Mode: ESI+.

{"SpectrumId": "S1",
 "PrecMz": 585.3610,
 "peaks": {"215.138": 100, "254.147": [41, "C7H20N5O5+"], "272.159": 30, "558.025": 27, "228.134": [18, "C10H18N3O3+"], "216.144": [17, "C8H18N5O2+"], "171.117": [12, "C13H15+"], "240.137": 11, "343.229": 11, "299.201": 10, "155.118": [10, "C8H15N2O+"], "325.228": 10, "353.225": 10, "229.153": 10, "273.164": 10, "159.074": 9, "226.151": [9, "C6H20N5O4+"], "371.226": [9, "C12H31N6O7+"]}}
Interpretation: C27H49N6O8+; most likely C27H48N6O8 as [M+H]+. No structure assigned. This scan alone may not settle the call. It comes off at 3.0 min.

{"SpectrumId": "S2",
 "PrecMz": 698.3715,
 "peaks": {"229.155": [100, "C11H21N2O3+"], "316.188": 50, "300.119": 43, "528.269": 35, "213.087": [22, "C9H13N2O4+"], "230.158": 18, "185.087": 14, "317.193": 12, "230.113": [12, "C9H16N3O4+"], "282.107": 11, "622.025": 11, "470.225": 11, "203.066": 11, "272.123": 10, "511.251": 10, "195.079": [10, "C9H11N2O3+"], "171.122": 10, "298.183": 10}}
Interpretation: Best ion formula, uncertain: C31H52N7O11+. It comes off at 3.2 min.

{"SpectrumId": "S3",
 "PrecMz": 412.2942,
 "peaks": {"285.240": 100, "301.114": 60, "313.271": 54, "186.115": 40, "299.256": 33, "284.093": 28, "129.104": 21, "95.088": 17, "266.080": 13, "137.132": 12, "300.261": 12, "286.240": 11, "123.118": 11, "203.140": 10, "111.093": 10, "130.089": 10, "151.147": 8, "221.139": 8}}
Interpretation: Small ions: 129.104 C6H13N2O+, 123.118 C9H15+, 111.093 C6H11N2+. It comes off at 7.7 min.

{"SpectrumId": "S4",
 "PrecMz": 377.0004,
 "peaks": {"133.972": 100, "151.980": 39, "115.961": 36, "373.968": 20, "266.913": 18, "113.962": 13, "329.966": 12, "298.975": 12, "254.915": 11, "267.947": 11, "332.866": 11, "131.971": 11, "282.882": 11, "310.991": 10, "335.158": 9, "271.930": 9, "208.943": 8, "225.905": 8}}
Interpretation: Candidate ion formulas, none certain: C10H15N2NaO6PS2+ 0.12. It comes off at 12.7 min.

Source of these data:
Organism: Bacillus subtilis
Acquired on: maXis
Study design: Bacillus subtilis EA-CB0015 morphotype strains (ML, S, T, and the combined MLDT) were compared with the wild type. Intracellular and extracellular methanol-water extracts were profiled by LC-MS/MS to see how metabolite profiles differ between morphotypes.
Run details: strain: EA-CB0015; genotype: morphotype T
Title: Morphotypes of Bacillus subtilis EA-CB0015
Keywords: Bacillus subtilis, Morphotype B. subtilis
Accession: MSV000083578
